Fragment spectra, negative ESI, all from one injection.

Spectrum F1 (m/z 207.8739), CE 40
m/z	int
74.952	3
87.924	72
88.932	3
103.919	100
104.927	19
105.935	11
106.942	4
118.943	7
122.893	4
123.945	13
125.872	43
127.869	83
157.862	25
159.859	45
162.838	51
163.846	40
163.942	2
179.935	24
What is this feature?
Reads as inorganic or metal-containing ion. The spectrum may be mixed. Retention time: 274 s.

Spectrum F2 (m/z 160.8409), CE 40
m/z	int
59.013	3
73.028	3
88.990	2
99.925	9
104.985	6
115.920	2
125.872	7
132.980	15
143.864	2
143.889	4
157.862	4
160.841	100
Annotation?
Reads as inorganic or metal-containing ion. The spectrum may be mixed. Retention time: 269 s.

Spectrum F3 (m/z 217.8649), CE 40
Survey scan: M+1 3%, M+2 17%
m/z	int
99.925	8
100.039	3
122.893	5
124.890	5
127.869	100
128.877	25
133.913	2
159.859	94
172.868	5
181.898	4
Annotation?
Reads as inorganic or metal-containing ion. Retention time: 285 s.

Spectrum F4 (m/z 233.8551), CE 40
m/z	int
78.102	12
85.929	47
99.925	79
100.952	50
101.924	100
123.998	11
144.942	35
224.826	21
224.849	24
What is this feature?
Reads as inorganic or metal-containing ion. The spectrum may be mixed. Retention time: 271 s.

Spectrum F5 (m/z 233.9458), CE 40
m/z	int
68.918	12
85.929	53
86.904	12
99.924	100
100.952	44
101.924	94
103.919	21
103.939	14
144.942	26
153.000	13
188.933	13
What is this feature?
Reads as inorganic or metal-containing ion. The spectrum may be mixed. Retention time: 271 s.

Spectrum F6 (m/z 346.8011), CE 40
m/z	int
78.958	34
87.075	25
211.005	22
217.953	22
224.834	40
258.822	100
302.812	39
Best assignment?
Reads as inorganic or metal-containing ion. The spectrum may be mixed. Retention time: 277 s.

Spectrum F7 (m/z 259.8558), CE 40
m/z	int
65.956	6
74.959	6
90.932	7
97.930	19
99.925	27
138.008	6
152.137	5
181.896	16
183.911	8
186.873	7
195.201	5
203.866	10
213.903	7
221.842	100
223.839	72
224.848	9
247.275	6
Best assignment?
Reads as inorganic or metal-containing ion. The spectrum may be mixed. Retention time: 275 s.

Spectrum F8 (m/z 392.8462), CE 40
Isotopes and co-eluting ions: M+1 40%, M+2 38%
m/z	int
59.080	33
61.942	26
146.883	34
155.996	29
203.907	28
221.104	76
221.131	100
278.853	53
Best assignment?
Reads as inorganic or metal-containing ion. This scan alone may not settle the call. Retention time: 280 s.

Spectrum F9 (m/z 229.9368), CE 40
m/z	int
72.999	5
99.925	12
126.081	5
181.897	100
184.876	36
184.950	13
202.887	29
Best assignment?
Reads as inorganic or metal-containing ion. The spectrum may be mixed. Retention time: 286 s.

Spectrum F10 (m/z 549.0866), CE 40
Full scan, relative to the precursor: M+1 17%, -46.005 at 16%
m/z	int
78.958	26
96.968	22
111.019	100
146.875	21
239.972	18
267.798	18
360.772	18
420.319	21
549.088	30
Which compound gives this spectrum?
Tentative composition C18H22N4O14P-. Retention time: 290 s.
Fragment ions: 78.958 O3P- | 96.968 H2O4P- | 111.019 C4H3N2O2- | 549.088 C18H22N4O14P- precursor

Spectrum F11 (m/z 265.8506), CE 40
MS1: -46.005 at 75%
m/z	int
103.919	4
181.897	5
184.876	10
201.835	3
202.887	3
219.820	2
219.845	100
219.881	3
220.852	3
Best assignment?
Reads as inorganic or metal-containing ion. Retention time: 273 s.

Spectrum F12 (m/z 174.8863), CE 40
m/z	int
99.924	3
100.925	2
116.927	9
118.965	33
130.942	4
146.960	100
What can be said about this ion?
Reads as inorganic or metal-containing ion. The spectrum may be mixed. Retention time: 260 s.

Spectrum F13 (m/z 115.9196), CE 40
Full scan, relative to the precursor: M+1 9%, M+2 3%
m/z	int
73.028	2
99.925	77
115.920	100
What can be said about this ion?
Reads as inorganic or metal-containing ion. This scan alone may not settle the call. Retention time: 282 s.

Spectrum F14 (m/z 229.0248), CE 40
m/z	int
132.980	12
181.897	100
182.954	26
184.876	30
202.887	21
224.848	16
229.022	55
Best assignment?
Reads as inorganic or metal-containing ion. The spectrum may be mixed. Retention time: 286 s.

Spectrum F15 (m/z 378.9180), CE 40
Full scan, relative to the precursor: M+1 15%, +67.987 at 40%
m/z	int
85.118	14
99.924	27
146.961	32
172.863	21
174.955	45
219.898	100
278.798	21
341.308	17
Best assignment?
Reads as inorganic or metal-containing ion. Retention time: 280 s.

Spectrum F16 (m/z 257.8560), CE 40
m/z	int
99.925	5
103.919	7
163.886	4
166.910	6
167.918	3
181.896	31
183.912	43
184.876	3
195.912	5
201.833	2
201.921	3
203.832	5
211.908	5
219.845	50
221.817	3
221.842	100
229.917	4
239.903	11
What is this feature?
Reads as inorganic or metal-containing ion. The spectrum may be mixed. Retention time: 277 s.

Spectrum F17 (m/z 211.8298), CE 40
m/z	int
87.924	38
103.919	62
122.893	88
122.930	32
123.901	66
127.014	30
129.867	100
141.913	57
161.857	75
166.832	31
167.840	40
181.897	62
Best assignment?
Reads as inorganic or metal-containing ion. The spectrum may be mixed. Retention time: 283 s.

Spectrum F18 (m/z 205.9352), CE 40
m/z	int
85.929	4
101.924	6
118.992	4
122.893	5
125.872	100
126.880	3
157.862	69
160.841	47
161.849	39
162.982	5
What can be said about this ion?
Reads as inorganic or metal-containing ion. The spectrum may be mixed. Retention time: 271 s.

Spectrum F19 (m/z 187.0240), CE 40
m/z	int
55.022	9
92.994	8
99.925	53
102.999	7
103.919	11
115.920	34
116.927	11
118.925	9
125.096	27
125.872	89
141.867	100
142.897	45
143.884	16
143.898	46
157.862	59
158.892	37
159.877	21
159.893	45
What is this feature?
Reads as inorganic or metal-containing ion. The spectrum may be mixed. Retention time: 254 s.

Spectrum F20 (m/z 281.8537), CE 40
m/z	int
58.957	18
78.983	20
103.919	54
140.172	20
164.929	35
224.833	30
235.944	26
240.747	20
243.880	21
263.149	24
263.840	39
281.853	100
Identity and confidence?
Reads as inorganic or metal-containing ion. The spectrum may be mixed. Retention time: 255 s.

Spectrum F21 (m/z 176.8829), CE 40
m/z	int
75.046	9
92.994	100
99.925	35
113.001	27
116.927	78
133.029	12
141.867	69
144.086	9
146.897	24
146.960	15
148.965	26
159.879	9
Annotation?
Reads as inorganic or metal-containing ion. The spectrum may be mixed. Retention time: 274 s.

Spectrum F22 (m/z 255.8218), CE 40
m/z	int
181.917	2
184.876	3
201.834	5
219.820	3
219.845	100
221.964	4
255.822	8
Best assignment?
Reads as inorganic or metal-containing ion. Retention time: 277 s.

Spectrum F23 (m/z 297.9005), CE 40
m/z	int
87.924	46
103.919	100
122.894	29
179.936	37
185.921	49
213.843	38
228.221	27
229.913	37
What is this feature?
Reads as inorganic or metal-containing ion. The spectrum may be mixed. Retention time: 271 s.

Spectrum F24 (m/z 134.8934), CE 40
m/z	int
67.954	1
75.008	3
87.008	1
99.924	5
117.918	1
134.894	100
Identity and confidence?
Reads as inorganic or metal-containing ion. The spectrum may be mixed. Retention time: 275 s.

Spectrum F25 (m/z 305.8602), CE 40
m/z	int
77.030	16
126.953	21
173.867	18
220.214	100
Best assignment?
Reads as inorganic or metal-containing ion. This scan alone may not settle the call. The spectrum may be mixed. Retention time: 272 s.

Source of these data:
Sample origin: Edwardsiella tarda
Acquired on: Agilent 6470A
Medium: M9 minimal medium
Treatment: exogenous L-arginine
Material: Bacterial cells
Strain: ATCC 15947
Time: 5 h
Sample: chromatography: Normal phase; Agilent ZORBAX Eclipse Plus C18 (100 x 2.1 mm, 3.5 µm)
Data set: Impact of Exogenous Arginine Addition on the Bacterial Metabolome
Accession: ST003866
